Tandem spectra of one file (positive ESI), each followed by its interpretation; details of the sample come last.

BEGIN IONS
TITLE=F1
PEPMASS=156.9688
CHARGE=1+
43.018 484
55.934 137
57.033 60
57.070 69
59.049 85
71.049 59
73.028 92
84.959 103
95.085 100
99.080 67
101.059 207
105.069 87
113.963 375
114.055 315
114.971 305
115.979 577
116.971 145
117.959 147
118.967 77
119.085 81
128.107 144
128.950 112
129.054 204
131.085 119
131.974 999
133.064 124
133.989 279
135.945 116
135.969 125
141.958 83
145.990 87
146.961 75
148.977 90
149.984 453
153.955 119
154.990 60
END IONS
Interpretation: Probably not a sample metabolite as such: iron adduct ion, FeC3H5N2O2+. Confidence 0.97. Eluted at 717 s.

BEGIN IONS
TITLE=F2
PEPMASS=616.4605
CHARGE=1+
69.070 90 C5H9+
71.049 44 C4H7O+
73.028 258 C3H5O2+
73.065 129 C4H9O+
80.054 98
81.070 162 C6H9+
83.085 65 C6H11+
85.065 303 C5H9O+
87.044 331 C4H7O2+
87.062 93
87.080 60 C5H11O+
89.059 999 C4H9O2+
97.064 79 C6H9O+
99.080 714 C6H11O+
101.059 170 C5H9O2+
102.067 120
103.075 81 C5H11O2+
109.075 89
113.059 49 C6H9O2+
115.075 176 C6H11O2+
116.083 50
117.091 421 C6H13O2+
124.080 82
127.111 108 C8H15O+
129.090 99 C7H13O2+
131.088 69
133.085 582
141.127 60 C9H17O+
143.106 145 C8H15O2+
147.101 133 C7H15O3+
155.106 164 C9H15O2+
157.122 370 C9H17O2+
175.132 120 C9H19O3+
177.112 154 C8H17O4+
215.164 102 C12H23O3+
233.174 44 C12H25O4+
END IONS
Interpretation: Likely formula C30H62O11 ([M+NH4]+, ion C30H66NO11+). Confidence 0.88. Eluted at 722 s.

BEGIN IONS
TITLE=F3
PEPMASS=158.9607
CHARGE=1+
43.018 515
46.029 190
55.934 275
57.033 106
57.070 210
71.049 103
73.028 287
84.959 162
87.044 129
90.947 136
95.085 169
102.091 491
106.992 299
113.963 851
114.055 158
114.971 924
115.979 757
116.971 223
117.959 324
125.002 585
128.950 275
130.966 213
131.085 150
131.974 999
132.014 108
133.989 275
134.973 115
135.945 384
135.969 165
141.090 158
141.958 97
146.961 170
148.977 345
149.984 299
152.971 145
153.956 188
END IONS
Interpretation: Probably not a sample metabolite as such: iron adduct ion, FeC3H5NO3+. Confidence 0.96. Eluted at 720 s.

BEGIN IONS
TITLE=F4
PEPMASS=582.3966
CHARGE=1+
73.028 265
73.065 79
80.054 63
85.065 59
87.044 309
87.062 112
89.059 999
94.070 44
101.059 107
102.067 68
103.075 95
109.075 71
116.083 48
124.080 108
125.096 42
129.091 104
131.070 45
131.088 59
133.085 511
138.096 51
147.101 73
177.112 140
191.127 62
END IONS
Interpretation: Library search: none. Formula candidates: C32H56NO8+, score 0.15. By mass alone: 147.101 C7H15O3+, 129.091 C7H13O2+, 103.075 C5H11O2+, 101.059 C5H9O2+, 89.059 C4H9O2+, 87.044 C4H7O2+, 85.065 C5H9O+, 73.065 C4H9O+, 73.028 C3H5O2+. Often a marker: 89.059 (polyethylene glycol unit); isomers are possible. Eluted at 717 s.

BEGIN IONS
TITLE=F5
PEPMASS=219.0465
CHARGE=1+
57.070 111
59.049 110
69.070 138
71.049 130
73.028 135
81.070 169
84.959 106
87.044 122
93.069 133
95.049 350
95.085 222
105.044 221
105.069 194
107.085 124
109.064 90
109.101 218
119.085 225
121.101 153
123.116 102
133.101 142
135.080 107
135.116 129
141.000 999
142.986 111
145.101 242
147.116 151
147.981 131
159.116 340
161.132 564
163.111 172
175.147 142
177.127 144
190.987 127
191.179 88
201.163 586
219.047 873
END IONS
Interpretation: Diphenylsulfone, O=S(=O)(c1ccccc1)c1ccccc1; C12H10O2S, [M+H]+. No standard was run. Eluted at 719 s.

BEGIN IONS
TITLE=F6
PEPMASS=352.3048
57.033 42 C3H5O+
57.070 184 C4H9+
59.049 194 C3H7O+
71.085 151 C5H11+
73.028 58 C3H5O2+
85.101 136 C6H13+
87.044 386 C4H7O2+
89.059 513
101.059 999 C5H9O2+
102.063 110
115.075 197 C6H11O2+
117.090 53 C6H13O2+
133.086 210
151.096 59 C6H15O4+
195.122 170 C8H19O5+ (loss of C10H23N)
227.200 58
264.872 50
335.279 67 C18H39O5+ (loss of NH3)
END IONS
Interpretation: Tentatively 2-[2-[2-(2-decoxyethoxy)ethoxy]ethoxy]ethanol, CCCCCCCCCCOCCOCCOCCOCCO or a related isomer (C18H38O5, [M+NH4]+). Confidence 0.51. Eluted at 723 s.

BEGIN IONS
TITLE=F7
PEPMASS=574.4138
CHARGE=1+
69.070 42 C5H9+
73.028 222 C3H5O2+
73.065 82 C4H9O+
75.044 89 C3H7O2+
80.054 75
85.065 50 C5H9O+
87.044 261 C4H7O2+
87.062 96
87.080 49 C5H11O+
89.059 999 C4H9O2+
99.080 79 C6H11O+
101.059 87 C5H9O2+
102.067 91
103.075 98 C5H11O2+
109.075 49
113.059 54 C6H9O2+
115.075 198 C6H11O2+
117.091 133 C6H13O2+
124.080 55
129.091 119 C7H13O2+
131.070 41 C6H11O3+
133.085 743
147.101 72 C7H15O3+
173.117 150 C9H17O3+
175.132 42 C9H19O3+
177.112 132 C8H17O4+
191.127 117 C9H19O4+
END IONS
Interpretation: Likely formula C27H56O11 ([M+NH4]+, ion C27H60NO11+). Confidence 0.81. Eluted at 721 s.

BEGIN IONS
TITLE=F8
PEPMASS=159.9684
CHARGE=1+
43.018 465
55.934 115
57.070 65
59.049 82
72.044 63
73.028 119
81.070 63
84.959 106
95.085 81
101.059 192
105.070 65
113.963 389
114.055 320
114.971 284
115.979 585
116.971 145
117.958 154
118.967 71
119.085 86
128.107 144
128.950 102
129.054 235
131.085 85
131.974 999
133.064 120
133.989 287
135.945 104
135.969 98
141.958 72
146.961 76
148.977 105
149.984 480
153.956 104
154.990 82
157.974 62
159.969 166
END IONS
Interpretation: Probably not a sample metabolite as such: iron adduct ion, FeC3H6NO3+. Confidence 0.97. Eluted at 719 s.

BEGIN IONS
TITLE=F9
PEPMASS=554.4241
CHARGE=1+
59.049 311 C3H7O+
69.070 57 C5H9+
73.028 266 C3H5O2+
73.065 42 C4H9O+
75.044 55 C3H7O2+
79.054 41 C6H7+
80.054 77
81.070 84 C6H9+
85.064 187 C5H9O+
87.044 286 C4H7O2+
87.062 124
87.080 94 C5H11O+
89.059 999 C4H9O2+
90.063 48
99.080 52 C6H11O+
101.059 198 C5H9O2+
102.067 129
103.075 131 C5H11O2+
109.075 90
115.075 46 C6H11O2+
124.080 94
129.091 79 C7H13O2+
131.088 60
133.085 494
138.096 61
143.106 150 C8H15O2+
146.093 71
147.101 68 C7H15O3+
177.111 117 C8H17O4+
END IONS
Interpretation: Likely formula C28H56O9 ([M+NH4]+, ion C28H60NO9+). Confidence 0.84. Eluted at 721 s.

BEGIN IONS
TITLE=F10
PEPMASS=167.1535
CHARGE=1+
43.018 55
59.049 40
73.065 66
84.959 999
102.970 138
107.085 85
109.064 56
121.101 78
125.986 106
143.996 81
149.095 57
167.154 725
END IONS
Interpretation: Tentative composition C10H19N2+. The call may need more than this one scan. Much of the strong signal is not assigned to this ion. Eluted at 719 s.

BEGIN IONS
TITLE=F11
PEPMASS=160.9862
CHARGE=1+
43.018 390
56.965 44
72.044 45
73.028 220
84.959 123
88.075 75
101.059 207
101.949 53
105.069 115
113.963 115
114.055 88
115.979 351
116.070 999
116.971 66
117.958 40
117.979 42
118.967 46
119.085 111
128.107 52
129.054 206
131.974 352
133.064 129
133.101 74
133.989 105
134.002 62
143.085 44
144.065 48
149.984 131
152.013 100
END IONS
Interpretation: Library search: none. Formula: undetermined. Eluted at 721 s.

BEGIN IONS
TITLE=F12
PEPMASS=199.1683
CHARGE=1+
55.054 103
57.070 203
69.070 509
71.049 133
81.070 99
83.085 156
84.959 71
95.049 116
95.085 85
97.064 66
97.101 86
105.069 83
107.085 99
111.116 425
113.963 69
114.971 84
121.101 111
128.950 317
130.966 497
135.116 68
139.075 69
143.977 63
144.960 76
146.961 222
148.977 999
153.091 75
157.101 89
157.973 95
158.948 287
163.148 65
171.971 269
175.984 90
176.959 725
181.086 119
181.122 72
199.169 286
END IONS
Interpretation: Likely formula C12H22O2 ([M+H]+, ion C12H23O2+). Much of the strong signal is not assigned to this ion. Eluted at 717 s.

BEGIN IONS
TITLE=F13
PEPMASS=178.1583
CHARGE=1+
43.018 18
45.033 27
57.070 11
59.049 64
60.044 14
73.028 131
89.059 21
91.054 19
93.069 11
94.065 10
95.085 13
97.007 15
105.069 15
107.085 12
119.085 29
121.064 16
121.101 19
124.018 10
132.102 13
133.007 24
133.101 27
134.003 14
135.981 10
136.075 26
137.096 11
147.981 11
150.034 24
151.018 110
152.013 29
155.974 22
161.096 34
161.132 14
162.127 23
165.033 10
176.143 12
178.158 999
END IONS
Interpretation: Likely formula C12H19N ([M+H]+, ion C12H20N+). Eluted at 721 s.

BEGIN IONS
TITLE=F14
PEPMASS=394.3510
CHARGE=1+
57.070 219 C4H9+
59.049 411 C3H7O+
70.065 57
71.085 272 C5H11+
74.096 361
75.099 75
85.101 168 C6H13+
87.044 999 C4H7O2+
87.898 51
89.059 460
99.116 65 C7H15+
101.059 101 C5H9O2+
103.962 57
107.070 52 C4H11O3+
133.086 353
141.978 61
142.047 62
157.862 48
177.112 101
195.122 420 C8H19O5+ (loss of C13H29N)
199.169 149 C12H23O2+ (loss of C9H25NO3)
227.200 997
307.820 52
320.187 84
332.189 211
338.200 93
349.295 77
350.200 124
364.180 136
376.243 73
END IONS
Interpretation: Tentative composition C21H48NO5+. Confidence 0.84. Eluted at 720 s.

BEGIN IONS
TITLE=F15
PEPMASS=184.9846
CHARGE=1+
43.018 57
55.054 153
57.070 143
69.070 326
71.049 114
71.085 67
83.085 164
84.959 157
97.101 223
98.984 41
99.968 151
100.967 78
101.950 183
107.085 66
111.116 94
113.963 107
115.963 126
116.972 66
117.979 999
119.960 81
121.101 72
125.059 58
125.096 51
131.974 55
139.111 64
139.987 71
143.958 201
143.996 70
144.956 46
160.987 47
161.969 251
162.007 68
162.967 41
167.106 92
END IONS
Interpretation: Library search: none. Formula: undetermined. By mass alone: 43.018 C2H3O+. Eluted at 722 s.

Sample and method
Species: Archangium primigenium
MS platform: Orbitrap Fusion
Method: Orbitrap Fusion
Project: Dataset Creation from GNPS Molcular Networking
Tags: Archangium
